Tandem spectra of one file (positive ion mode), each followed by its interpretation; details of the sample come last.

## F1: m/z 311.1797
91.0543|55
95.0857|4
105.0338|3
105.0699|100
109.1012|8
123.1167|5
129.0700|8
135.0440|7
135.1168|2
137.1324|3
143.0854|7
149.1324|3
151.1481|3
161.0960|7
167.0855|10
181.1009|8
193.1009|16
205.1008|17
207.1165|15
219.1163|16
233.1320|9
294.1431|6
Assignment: Candidate ion formulas, none certain: C24H23+, score 0.74; C16H27N2O2S+, score 0.11. If C24H23+: fragment formulas: 233.1320 C18H17+, 219.1163 C17H15+, 207.1165 C16H15+, 205.1008 C16H13+, 193.1009 C15H13+, 181.1009 C14H13+, 167.0855 C13H11+, 143.0854 C11H11+, 129.0700 C10H9+, 123.1167 C9H15+, 109.1012 C8H13+, 105.0699 C8H9+, 95.0857 C7H11+, 91.0543 C7H7+. RT = 16.0 min

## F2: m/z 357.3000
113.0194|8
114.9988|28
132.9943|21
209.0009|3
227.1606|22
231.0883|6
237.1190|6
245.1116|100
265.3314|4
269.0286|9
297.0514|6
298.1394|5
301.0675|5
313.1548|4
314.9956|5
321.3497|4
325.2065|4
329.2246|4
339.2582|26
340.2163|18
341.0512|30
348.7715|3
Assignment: Ion formula C21H41O4+; adduct and structure open. A better scan would help confirm this. Much of the strong signal is not assigned to this ion. RT = 17.5 min

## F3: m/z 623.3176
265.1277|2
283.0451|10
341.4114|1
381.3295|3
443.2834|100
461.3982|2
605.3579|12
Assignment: Ion formula C27H53NaO12P+; adduct and structure open. A better scan would help confirm this. RT = 17.6 min

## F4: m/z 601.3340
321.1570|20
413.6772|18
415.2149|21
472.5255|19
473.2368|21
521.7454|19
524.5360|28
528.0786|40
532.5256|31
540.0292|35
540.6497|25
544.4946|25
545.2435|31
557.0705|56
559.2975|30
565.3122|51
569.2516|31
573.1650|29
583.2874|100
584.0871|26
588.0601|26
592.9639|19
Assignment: Best ion formula, uncertain: C27H54O12P+. This ion alone may not settle the call. RT = 17.7 min

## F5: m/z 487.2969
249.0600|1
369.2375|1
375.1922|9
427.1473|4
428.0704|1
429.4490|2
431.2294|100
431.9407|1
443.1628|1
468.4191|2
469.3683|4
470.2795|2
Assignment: Ion formula C29H44O4P+; adduct and structure open. A better scan would help confirm this. Much of the strong signal is not assigned to this ion. RT = 17.9 min

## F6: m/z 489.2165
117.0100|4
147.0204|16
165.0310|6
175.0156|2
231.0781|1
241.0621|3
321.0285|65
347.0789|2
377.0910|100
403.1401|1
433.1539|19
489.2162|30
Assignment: Mass differences fit C4H8 to 433.1539. Candidate ion formulas, none certain: C23H39O7P2+, score 0.38; C28H35NaO4P+, score 0.09. RT = 18.9 min

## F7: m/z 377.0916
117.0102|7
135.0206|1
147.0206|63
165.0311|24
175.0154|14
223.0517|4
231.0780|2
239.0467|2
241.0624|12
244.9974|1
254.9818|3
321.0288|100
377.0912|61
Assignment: Likely calcium adduct ion: CaC17H21O7+. Confidence 0.78. RT = 19.0 min

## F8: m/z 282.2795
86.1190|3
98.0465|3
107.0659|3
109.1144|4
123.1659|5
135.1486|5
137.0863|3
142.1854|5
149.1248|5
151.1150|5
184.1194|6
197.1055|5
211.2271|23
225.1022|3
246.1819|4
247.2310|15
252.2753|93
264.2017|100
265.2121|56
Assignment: Best ion formula, uncertain: C18H36NO+. RT = 19.4 min

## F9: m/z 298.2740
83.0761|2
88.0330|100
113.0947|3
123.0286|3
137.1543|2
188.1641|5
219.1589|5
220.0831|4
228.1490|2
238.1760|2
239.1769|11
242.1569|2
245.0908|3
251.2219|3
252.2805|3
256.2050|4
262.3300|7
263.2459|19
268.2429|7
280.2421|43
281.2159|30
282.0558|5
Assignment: Best ion formula, uncertain: C18H36NO2+. RT = 19.7 min

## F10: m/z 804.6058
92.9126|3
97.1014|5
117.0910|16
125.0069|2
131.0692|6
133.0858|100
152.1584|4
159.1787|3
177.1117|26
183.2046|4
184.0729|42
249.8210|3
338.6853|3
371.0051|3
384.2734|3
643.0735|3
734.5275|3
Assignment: Low-mass fragments fit 133.0858 C6H13O3+, 117.0910 C6H13O2+. Possible markers: 133.0858 (polyethylene glycol unit). RT = 19.9 min

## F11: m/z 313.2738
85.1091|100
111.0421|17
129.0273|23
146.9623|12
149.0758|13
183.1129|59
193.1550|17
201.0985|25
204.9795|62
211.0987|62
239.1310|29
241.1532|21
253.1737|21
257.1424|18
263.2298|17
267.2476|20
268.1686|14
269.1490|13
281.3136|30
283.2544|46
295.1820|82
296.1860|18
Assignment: Ion formula C19H37O3+; adduct and structure open. A better scan would help confirm this. Much of the strong signal is not assigned to this ion. RT = 20.0 min

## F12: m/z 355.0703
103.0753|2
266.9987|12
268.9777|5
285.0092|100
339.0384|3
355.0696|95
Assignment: Reads as siloxane background ion. Confidence 0.95. RT = 20.3 min

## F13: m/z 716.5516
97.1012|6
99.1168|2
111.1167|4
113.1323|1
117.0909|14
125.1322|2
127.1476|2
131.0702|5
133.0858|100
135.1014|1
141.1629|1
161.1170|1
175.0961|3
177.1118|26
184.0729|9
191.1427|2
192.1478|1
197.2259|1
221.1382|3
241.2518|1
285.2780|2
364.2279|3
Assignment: [M+NH4]+ of C36H74O12; a weak lead is CCCCCCCCCCCCCCOCCOCCOCCOCCOCCOCCOCCOCCOCCOCCOCCO or something close to it. Confidence 0.52. RT = 20.4 min.
Assigned peaks: 97.1012: C7H13+; 117.0909: C6H13O2+; 131.0702: C6H11O3+; 133.0858: C6H13O3+; 177.1118: C8H17O4+
Ranked candidates for C36H74O12 [M+NH4]+: CCCCCCCCCCCCCCOCCOCCOCCOCCOCCOCCOCCOCCOCCOCCOCCO 52%; none of these 48%

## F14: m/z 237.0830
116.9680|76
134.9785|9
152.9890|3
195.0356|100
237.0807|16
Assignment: Likely calcium adduct ion: CaC8H21O3S+. Confidence 0.93. RT = 20.5 min

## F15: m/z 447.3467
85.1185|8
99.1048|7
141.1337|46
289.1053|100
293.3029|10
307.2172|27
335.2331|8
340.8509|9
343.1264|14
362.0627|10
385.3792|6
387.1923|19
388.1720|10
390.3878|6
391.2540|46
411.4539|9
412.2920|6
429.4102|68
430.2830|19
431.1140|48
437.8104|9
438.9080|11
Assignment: Best ion formula, uncertain: C28H47O4+. Much of the strong signal is not assigned to this ion. RT = 20.5 min

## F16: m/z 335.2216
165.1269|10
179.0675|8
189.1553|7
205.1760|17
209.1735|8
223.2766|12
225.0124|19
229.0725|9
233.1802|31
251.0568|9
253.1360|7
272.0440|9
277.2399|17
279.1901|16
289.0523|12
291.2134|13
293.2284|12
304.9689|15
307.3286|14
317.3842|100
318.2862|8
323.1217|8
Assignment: Best ion formula, uncertain: C20H31O4+. RT = 20.5 min

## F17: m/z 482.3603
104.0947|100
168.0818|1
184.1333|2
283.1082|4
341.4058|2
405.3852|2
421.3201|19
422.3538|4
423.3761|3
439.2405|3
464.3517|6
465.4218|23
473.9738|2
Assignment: Ion formula C24H53NO6P+; adduct and structure open. A better scan would help confirm this. Much of the strong signal is not assigned to this ion. RT = 20.6 min

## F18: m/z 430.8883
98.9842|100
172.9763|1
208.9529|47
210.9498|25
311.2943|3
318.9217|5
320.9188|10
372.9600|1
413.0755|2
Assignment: Reads as inorganic or metal-containing ion. Confidence 0.80. RT = 20.8 min

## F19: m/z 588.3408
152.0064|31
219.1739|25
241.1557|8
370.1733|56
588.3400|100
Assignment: [M+Na]+ of C33H47N3O5, probably CC(C)(C)c1cc(Cn2c(=O)[nH]c(=O)n(Cc3cc(C(C)(C)C)c(O)c(C(C)(C)C)c3)c2=O)cc(C(C)(C)C)c1O. Confidence 0.75. RT = 20.9 min.
Assigned peaks: 152.0064: C3H3N3NaO3+; 219.1739: C15H23O+; 370.1733: C18H25N3NaO4+; 588.3400: C33H47N3NaO5+ (precursor)
Ranked candidates for C33H47N3O5 [M+Na]+: CC(C)(C)c1cc(Cn2c(=O)[nH]c(=O)n(Cc3cc(C(C)(C)C)c(O)c(C(C)(C)C)c3)c2=O)cc(C(C)(C)C)c1O 75%; none of these 25%

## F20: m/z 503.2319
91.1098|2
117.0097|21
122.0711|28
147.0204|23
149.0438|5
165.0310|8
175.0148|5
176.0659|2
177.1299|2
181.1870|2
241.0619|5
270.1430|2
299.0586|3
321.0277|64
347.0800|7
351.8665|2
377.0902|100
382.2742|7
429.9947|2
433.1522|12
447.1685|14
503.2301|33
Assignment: Mass differences fit C4H8 to 447.1685. Low-mass fragments fit 122.0711 C6H8N3+. RT = 21.1 min

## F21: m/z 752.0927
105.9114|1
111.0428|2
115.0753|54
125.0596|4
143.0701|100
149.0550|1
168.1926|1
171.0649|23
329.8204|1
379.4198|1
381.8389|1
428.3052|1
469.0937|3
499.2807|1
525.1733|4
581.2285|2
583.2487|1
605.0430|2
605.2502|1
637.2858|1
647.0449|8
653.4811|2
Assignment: Low-mass fragments fit 143.0701 C7H11O3+, 115.0753 C6H11O2+. RT = 21.7 min

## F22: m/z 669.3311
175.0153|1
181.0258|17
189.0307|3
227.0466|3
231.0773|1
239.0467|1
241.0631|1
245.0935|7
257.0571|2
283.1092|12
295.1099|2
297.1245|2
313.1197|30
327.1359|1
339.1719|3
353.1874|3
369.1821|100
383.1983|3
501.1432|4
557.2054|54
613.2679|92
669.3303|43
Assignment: Mass differences fit C4H8 to 613.2679. Candidate ion formulas, none certain: C41H46N2NaO5+, score 0.17. RT = 22.0 min

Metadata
Species: Homo sapiens
Acquired on: LTQ Orbitrap Velos
Treatment: mock infection
Time: 12 h
Extract: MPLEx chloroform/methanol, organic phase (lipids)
Strain: Calu-3
Material: cultured lung cells, lipid extract
Method: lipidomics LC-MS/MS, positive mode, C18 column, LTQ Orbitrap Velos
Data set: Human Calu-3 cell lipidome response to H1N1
Tags: omics, lipidomics, H7N9
Repository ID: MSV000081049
